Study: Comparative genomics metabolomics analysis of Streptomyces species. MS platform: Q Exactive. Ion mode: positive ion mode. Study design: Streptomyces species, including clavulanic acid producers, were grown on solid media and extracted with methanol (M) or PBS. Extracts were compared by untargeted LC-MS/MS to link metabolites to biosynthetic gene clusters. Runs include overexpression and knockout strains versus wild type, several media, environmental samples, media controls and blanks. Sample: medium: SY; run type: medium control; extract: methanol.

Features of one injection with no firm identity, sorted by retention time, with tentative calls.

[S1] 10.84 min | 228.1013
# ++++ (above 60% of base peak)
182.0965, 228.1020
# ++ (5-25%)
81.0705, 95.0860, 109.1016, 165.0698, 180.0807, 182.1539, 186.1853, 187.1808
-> Mass differences fit CH2O2 to 182.0965. Ion formula probably C14H14NO2+.

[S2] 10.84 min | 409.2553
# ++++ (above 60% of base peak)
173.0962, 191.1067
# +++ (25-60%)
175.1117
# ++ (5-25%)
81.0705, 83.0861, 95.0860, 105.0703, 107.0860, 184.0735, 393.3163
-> Fragments with one fitting formula: 107.0860 C8H11+, 105.0703 C8H9+, 95.0860 C7H11+, 83.0861 C6H11+, 81.0705 C6H9+. No confident formula. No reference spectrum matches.

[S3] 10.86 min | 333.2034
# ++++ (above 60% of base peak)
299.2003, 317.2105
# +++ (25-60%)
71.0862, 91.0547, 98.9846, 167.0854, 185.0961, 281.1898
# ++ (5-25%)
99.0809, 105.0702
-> The ion is C18H30NaO4+. This ion alone may not settle the call.

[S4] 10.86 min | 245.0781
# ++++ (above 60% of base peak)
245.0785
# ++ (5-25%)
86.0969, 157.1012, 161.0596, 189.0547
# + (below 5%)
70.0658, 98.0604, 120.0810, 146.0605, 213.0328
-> Fragments with one fitting formula: 98.0604 C5H8NO+, 86.0969 C5H12N+, 70.0658 C4H8N+. Possible markers: 86.0969 (leucine or isoleucine immonium), 70.0658 (proline immonium). No confident formula. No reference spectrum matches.

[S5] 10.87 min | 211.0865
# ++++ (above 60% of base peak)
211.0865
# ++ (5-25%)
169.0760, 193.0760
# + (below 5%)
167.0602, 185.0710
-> Mass differences fit H2O to 193.0760, C2H2O to 169.0760. [M+H]+ of C13H10N2O, probably 1-acetyl beta carboline, CC(=O)c1nccc2c1[nH]c1ccccc12.
Possible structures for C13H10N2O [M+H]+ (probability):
  1-acetyl beta carboline, CC(=O)c1nccc2c1[nH]c1ccccc12: 0.74
  1-(9H-pyrido[3,4-b]indol-4-yl)ethanone, CC(=O)c1cncc2[nH]c3ccccc3c12: 0.05
  not listed: 0.21

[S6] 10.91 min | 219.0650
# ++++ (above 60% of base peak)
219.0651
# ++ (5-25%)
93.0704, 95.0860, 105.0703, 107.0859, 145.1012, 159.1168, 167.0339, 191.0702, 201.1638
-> Mass differences fit CO to 191.0702. The ion is C12H11O4+.

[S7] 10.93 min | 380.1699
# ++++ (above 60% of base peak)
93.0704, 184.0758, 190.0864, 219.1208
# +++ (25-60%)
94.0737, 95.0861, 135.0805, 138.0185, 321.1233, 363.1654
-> Fragments with one fitting formula: 135.0805 C9H11O+, 95.0861 C7H11+, 93.0704 C7H9+. Ranked ion formulas (unconfirmed): C19H26NO7+ (score 0.43, explains 75%). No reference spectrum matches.

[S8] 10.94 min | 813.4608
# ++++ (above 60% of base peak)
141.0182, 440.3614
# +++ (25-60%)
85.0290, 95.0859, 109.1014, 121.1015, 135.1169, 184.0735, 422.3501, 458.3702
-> Fragments with one fitting formula: 135.1169 C10H15+, 121.1015 C9H13+, 109.1014 C8H13+, 95.0859 C7H11+, 85.0290 C4H5O2+. No confident formula. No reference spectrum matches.

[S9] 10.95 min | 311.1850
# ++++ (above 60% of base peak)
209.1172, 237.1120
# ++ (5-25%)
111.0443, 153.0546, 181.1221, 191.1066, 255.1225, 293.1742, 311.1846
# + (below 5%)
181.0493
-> Mass differences fit C4H8 to 255.1225. Likely formula C17H26O5 ([M+H]+, ion C17H27O5+).

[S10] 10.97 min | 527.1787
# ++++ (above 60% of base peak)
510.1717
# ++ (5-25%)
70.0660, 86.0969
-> Ion formula probably C28H28N2NaO7+. This ion alone may not settle the call.

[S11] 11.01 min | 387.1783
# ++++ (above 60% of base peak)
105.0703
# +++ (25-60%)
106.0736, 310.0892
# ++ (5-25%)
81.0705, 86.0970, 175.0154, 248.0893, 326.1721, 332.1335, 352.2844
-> Fragments with one fitting formula: 105.0703 C8H9+, 86.0970 C5H12N+, 81.0705 C6H9+. Possible markers: 86.0970 (leucine or isoleucine immonium). No confident formula. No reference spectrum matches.

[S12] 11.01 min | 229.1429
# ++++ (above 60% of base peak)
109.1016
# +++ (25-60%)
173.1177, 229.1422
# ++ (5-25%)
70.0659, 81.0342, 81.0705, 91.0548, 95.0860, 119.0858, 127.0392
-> Fragments with one fitting formula: 173.1177 C9H17O3+, 127.0392 C6H7O3+, 109.1016 C8H13+, 95.0860 C7H11+, 81.0705 C6H9+, 81.0342 C5H5O+, 70.0659 C4H8N+. Possible markers: 70.0659 (proline immonium). No confident formula. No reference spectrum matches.

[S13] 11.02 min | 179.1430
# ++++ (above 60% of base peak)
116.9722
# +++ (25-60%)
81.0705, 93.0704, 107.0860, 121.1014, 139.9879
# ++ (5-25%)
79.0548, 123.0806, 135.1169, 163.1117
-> Mass differences fit C4H8 to 123.0806. The ion is C12H19O+.

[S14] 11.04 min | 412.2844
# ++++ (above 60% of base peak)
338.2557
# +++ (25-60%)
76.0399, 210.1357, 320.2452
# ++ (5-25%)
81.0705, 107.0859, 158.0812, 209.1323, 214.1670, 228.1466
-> The ion is C26H38NO3+. This ion alone may not settle the call.

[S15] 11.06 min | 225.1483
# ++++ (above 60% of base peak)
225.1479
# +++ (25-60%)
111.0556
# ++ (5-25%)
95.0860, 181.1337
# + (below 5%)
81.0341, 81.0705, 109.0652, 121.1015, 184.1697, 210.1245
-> Likely formula C13H20O3 ([M+H]+, ion C13H21O3+).
